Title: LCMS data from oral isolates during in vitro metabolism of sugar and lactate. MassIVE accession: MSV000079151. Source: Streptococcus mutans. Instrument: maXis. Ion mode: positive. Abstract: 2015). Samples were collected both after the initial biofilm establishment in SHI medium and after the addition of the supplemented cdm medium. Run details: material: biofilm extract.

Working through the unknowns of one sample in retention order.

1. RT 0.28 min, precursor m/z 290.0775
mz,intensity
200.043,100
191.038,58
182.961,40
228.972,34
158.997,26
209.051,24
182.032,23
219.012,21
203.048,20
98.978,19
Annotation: No confident match or formula.

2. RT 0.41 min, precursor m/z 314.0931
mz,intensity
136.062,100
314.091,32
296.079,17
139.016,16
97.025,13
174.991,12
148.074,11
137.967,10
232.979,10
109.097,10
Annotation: [M+H]+ of C11H15N5O4S; a weak lead is 5'-Deoxy-5'-(methylsulfinyl)adenosine, C[S+]([O-])CC1OC(n2cnc3c(N)ncnc32)C(O)C1O or something close to it.
Peak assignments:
m/z 136.062 C5H6N5+ loss of C6H10O4S
m/z 296.079 C11H14N5O3S+ loss of H2O
m/z 314.091 C11H16N5O4S+ precursor
Candidates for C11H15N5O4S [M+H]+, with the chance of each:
0.14 5'-Deoxy-5'-(methylsulfinyl)adenosine, C[S+]([O-])CC1OC(n2cnc3c(N)ncnc32)C(O)C1O
0.04 CSC1(n2cnc3c(N)ncnc32)OC(CO)C(O)C1O
0.82 something else

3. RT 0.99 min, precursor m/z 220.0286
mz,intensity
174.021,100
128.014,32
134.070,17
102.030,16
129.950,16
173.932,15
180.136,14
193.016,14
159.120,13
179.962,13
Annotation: Ion formula probably C7H10NO5S+. A better scan would help confirm this.
Peak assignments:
m/z 128.014 C5H6NOS+ loss of C2H4O4
m/z 174.021 C6H8NO3S+ loss of CH2O2
m/z 193.016 C6H9O5S+ loss of HCN

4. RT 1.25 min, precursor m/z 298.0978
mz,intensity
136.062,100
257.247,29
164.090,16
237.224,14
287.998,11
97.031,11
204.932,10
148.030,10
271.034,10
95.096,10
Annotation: [M+H]+ of C11H15N5O3S; a weak lead is 5'-methylthioadenosine, CSCC1OC(n2cnc3c(N)ncnc32)C(O)C1O or something close to it.
Peak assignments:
m/z 136.062 C5H6N5+ loss of C6H10O3S
Candidates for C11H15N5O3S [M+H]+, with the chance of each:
0.34 5'-methylthioadenosine, CSCC1OC(n2cnc3c(N)ncnc32)C(O)C1O
0.66 something else

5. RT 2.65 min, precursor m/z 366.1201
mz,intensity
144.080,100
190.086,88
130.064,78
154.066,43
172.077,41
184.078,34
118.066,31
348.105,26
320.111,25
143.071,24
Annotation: Likely formula C17H19NO8 ([M+H]+, ion C17H20NO8+).
Peak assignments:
m/z 118.066 C8H8N+
m/z 130.064 C9H8N+
m/z 143.071 C7H11O3+
m/z 144.080 C10H10N+
m/z 154.066 C11H8N+
m/z 172.077 C11H10NO+ loss of C6H10O7
m/z 190.086 C11H12NO2+ loss of C6H8O6
m/z 320.111 C16H18NO6+ loss of CH2O2
m/z 348.105 C17H18NO7+ loss of H2O

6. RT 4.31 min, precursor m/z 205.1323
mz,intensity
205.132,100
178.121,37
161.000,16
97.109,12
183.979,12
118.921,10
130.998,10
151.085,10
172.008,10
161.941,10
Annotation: The ion is C10H18N2NaO+. A better scan would help confirm this.

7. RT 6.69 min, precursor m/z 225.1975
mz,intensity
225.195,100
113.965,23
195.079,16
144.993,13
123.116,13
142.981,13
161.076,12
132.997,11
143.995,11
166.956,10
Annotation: Ion formula probably C13H25N2O+. A better scan would help confirm this.

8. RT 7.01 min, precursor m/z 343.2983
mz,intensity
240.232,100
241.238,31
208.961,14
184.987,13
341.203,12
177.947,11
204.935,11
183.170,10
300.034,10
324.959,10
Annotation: Ion formula probably C19H39N2O3+.

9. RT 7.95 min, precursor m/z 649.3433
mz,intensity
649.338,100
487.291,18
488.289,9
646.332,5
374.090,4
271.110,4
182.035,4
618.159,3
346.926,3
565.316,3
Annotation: Mass differences fit C6H10O5 to 487.291.

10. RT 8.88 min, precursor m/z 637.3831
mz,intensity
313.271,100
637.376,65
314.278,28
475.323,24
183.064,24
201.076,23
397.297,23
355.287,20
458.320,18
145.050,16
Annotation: Ion formula probably C31H57O13+.
Peak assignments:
m/z 145.050 C6H9O4+
m/z 183.064 C9H11O4+
m/z 201.076 C9H13O5+
m/z 313.271 C19H37O3+
m/z 355.287 C21H39O4+
m/z 397.297 C23H41O5+
m/z 475.323 C25H47O8+ loss of C6H10O5
m/z 637.376 C31H57O13+ precursor
Candidates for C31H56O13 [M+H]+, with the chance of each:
0.15 COC(=O)CCCCCCCC=CCCCCCCCCOC1OC(CO)C(O)C(O)C1OC1OC(CO)C(O)C(O)C1O
0.09 COC(=O)CCCCCCCC=CCCCCCCC(C)OC1OC(CO)C(O)C(O)C1OC1OC(CO)C(O)C(O)C1O
0.76 something else

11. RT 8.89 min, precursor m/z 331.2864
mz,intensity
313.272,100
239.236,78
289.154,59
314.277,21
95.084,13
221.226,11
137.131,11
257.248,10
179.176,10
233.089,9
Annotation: Likely formula C19H38O4 ([M+H]+, ion C19H39O4+).
Peak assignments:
m/z 95.084 C7H11+
m/z 137.131 C10H17+ loss of C9H22O4
m/z 221.226 C16H29+ loss of C3H10O4
m/z 239.236 C16H31O+ loss of C3H8O3
m/z 257.248 C16H33O2+ loss of C3H6O2
m/z 313.272 C19H37O3+ loss of H2O

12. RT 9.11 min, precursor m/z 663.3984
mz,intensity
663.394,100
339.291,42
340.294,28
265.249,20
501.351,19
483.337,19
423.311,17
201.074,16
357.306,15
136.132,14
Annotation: Mass differences fit C12H20O10 to 339.291.

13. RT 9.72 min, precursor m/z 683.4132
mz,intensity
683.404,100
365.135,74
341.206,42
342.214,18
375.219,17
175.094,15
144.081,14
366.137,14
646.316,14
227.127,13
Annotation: No annotation.

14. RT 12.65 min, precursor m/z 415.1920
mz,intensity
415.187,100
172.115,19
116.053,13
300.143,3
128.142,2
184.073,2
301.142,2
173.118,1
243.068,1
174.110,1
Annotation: Ion formula probably C18H36N2NaOS3+.
Peak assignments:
m/z 116.053 C5H10NS+
m/z 128.142 C8H18N+
m/z 172.115 C9H18NS+
m/z 301.142 C14H25N2OS2+ loss of C4H11NaS
m/z 415.187 C18H36N2NaOS3+ precursor
Candidates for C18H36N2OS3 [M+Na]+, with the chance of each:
0.16 CCCCN(CCCC)C(=S)S(=O)C(=S)N(CCCC)CCCC (in silico)
0.84 something else

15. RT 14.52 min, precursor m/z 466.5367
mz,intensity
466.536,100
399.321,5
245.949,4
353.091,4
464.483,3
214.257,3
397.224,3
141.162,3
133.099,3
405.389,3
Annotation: Ion formula probably C32H68N+. A better scan would help confirm this.
